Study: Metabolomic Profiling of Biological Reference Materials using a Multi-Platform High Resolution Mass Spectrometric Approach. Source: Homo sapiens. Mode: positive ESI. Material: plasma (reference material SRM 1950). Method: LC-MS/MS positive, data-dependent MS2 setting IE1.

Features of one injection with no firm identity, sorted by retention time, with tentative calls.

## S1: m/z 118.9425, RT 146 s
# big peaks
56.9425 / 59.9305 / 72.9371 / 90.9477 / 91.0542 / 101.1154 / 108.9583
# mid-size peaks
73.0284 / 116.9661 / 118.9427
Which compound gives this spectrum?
Likely inorganic or metal-containing ion. (p = 0.80)

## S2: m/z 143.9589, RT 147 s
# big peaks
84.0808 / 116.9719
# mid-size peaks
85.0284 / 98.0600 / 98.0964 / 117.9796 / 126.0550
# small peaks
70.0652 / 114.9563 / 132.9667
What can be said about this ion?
Likely inorganic or metal-containing ion. This scan alone may not settle the call. (p = 0.78)

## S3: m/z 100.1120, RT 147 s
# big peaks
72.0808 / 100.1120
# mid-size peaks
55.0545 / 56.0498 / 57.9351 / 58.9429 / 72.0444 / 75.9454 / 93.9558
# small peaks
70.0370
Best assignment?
Likely formula C6H13N ([M+H]+, ion C6H14N+).

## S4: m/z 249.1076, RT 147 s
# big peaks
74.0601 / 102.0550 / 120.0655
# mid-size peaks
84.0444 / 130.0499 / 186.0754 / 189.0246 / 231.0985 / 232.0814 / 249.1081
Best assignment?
[M+H]+ of C9H16N2O6, probably gamma-glutamylthreonine, CC(O)C(NC(=O)CCC(N)C(=O)O)C(=O)O. Likely class: Carboxylic acids and derivatives. (p = 0.76).
Structure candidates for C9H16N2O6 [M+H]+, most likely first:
- gamma-glutamylthreonine, CC(O)C(NC(=O)CCC(N)C(=O)O)C(=O)O: 0.76
- something else: 0.24
Peaks:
- 249.1081 C9H17N2O6+ (precursor)
- 232.0814 C9H14NO6+
- 186.0754 C8H12NO4+
- 130.0499 C5H8NO3+
- 120.0655 C4H10NO3+
- 102.0550 C4H8NO2+
- 84.0444 C4H6NO+
- 74.0601 C3H8NO+

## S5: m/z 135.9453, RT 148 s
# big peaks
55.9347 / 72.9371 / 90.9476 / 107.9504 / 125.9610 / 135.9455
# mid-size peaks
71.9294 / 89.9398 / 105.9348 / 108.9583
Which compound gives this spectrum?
Likely inorganic or metal-containing ion. (p = 0.80)

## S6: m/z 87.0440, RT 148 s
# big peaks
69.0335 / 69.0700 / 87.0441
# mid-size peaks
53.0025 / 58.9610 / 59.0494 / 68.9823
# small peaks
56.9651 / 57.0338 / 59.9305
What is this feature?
Composition C4H7O2+; not identified further. This scan alone may not settle the call.

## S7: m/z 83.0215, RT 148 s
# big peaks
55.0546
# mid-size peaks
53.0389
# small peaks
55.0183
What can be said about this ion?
Ion formula probably CH4N2NaO+.

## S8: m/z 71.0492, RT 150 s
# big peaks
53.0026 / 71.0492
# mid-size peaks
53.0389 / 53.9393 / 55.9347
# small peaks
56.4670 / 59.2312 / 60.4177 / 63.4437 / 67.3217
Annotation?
Ion formula probably C4H7O+. This scan alone may not settle the call.

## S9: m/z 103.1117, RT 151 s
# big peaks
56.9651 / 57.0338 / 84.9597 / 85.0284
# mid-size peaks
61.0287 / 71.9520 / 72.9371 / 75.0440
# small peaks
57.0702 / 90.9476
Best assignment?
Likely formula C6H14O ([M+H]+, ion C6H15O+). Some main peaks are unassigned, so the spectrum may be mixed.

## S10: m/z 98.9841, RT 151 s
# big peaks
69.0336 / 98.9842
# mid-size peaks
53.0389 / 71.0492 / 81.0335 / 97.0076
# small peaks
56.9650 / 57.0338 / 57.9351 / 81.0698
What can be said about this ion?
Not annotated.

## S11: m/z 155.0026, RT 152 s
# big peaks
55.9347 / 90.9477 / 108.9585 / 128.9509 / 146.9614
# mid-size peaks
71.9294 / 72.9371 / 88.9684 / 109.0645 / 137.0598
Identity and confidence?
Likely inorganic or metal-containing ion. (p = 0.80)

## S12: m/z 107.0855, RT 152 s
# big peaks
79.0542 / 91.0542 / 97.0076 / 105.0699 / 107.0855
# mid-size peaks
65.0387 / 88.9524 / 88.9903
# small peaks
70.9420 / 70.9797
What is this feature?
Composition C8H11+; not identified further. This scan alone may not settle the call. (p = 0.97).
Peaks:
- 107.0855 C8H11+ (precursor)
- 91.0542 C7H7+
- 79.0542 C6H7+
- 65.0387 C5H5+

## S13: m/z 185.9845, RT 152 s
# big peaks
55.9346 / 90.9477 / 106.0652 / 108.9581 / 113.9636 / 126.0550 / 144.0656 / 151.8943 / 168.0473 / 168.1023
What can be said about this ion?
Unknown.

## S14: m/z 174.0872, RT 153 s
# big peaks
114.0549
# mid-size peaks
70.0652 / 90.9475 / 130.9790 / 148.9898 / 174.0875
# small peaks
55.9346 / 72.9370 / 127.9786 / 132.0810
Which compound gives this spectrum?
Tentatively 2-oxoarginine, N=C(N)NCCCC(=O)C(=O)O (C6H11N3O3, [M+H]+). Likely class: Carboxylic acids and derivatives. This scan alone may not settle the call. (p = 0.65).
Structure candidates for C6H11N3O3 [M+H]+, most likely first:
- 2-oxoarginine, N=C(N)NCCCC(=O)C(=O)O: 0.65
- something else: 0.35
Peaks:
- 174.0875 C6H12N3O3+ (precursor)
- 114.0549 C5H8NO2+
- 70.0652 C4H8N+

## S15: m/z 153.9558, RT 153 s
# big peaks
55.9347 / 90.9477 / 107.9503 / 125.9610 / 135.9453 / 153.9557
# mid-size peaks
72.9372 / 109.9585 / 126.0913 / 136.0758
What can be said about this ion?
Likely iron adduct ion: FeC2H5NO2Na+. (p = 0.97)

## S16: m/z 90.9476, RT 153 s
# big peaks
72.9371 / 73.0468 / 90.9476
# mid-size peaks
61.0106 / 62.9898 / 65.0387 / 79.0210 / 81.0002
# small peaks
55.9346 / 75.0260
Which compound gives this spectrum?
Precursor loses H2O to 72.9371.

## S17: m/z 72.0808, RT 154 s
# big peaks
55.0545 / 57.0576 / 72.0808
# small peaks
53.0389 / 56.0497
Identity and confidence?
Composition C4H10N+; not identified further. (p = 1.00).
Peaks:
- 72.0808 C4H10N+ (precursor)
- 56.0497 C3H6N+
- 55.0545 C4H7+

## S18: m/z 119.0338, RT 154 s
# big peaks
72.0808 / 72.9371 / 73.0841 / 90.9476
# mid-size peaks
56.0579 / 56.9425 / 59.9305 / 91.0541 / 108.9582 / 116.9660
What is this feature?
Likely formula C4H6O4 ([M+H]+, ion C4H7O4+). Some main peaks are unassigned, so the spectrum may be mixed.

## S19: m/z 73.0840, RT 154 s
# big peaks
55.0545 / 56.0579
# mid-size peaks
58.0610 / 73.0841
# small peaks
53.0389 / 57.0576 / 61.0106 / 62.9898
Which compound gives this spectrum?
Composition C4H10N+; not identified further. What was isolated is the M+1 isotope of that ion. (p = 0.98)

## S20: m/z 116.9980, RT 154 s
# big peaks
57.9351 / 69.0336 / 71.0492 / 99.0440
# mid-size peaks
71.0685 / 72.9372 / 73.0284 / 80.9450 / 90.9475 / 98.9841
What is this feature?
Ion formula probably C2H6NaO2S+. Another ion of the same compound would help confirm this. Some main peaks are unassigned, so the spectrum may be mixed.

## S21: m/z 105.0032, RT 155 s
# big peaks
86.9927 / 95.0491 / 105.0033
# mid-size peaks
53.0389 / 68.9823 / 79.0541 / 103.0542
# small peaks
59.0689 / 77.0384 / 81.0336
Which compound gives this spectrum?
Precursor loses H2O to 86.9927, 2 H2O to 68.9823.

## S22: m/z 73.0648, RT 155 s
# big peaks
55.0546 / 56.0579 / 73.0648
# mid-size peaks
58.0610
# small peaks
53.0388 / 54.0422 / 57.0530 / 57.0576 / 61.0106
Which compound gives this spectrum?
Likely formula C4H8O ([M+H]+, ion C4H9O+). Likely class: Organooxygen compounds. (p = 1.00).
Structure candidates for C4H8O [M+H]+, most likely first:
- 2-methylpropanal, CC(C)C=O: 0.33
- Butanal, CCCC=O: 0.11
- Butanone, CCC(C)=O: 0.10
- something else: 0.46
Peaks:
- 73.0648 C4H9O+ (precursor)
- 55.0546 C4H7+

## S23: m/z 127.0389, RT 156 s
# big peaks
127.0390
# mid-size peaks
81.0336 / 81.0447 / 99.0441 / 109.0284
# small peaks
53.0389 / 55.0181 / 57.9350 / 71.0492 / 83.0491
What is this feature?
Composition C6H7O3+; not identified further. (p = 1.00).
Peaks:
- 127.0390 C6H7O3+ (precursor)
- 109.0284 C6H5O2+
- 99.0441 C5H7O2+
- 81.0336 C5H5O+
- 71.0492 C4H7O+
- 55.0181 C3H3O+
- 53.0389 C4H5+

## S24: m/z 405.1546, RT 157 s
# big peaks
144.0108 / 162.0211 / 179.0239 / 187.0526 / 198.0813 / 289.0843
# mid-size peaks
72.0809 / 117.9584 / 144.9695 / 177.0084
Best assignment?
Likely iron adduct ion: FeC15H34O7Na+. (p = 0.81)

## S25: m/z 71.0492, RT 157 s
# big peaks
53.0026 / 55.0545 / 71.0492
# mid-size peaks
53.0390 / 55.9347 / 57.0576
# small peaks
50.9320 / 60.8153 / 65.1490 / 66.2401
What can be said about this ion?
Ion formula probably C4H7O+. This scan alone may not settle the call.

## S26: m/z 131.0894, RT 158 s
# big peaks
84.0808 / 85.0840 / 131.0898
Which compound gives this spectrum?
Composition C6H12NO2+; not identified further. What was isolated is the M+1 isotope of that ion.

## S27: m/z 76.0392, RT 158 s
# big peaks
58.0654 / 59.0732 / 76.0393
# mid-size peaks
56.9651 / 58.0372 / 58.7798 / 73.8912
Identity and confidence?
Composition C2H6NO2+; not identified further.

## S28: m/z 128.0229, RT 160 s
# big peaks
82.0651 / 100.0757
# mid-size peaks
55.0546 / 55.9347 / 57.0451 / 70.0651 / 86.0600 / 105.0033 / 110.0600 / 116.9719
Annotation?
Unknown.

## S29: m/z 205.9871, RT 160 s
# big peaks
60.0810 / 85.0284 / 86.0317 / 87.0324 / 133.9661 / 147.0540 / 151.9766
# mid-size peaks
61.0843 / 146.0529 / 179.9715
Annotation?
Likely inorganic or metal-containing ion. (p = 0.80)

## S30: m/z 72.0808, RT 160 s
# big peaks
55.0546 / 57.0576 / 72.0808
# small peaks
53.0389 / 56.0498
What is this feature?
Composition C4H10N+; not identified further. (p = 1.00).
Peaks:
- 72.0808 C4H10N+ (precursor)
- 56.0498 C3H6N+
- 55.0546 C4H7+

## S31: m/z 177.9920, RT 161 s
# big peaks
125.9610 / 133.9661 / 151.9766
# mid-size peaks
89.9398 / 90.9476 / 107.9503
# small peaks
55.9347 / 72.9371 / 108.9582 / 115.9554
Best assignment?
Likely inorganic or metal-containing ion. (p = 0.80)

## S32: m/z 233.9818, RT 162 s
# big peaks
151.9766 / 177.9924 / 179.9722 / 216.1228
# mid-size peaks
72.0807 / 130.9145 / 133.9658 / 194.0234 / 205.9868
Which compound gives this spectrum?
Likely metal adduct ion. (p = 0.51)

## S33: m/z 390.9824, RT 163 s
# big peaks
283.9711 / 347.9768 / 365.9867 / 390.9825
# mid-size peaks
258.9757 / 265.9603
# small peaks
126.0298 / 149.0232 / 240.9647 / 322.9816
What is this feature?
Likely inorganic or metal-containing ion. (p = 0.80)

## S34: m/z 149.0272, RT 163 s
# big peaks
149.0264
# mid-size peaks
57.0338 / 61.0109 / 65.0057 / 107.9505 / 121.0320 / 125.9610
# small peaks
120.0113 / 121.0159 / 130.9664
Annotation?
Likely formula C5H8O3S ([M+H]+, ion C5H9O3S+). (p = 0.74).
Peaks:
- 149.0264 C5H9O3S+ (precursor)
- 121.0320 C4H9O2S+
- 65.0057 CH5OS+
- 61.0109 C2H5S+
- 57.0338 C3H5O+
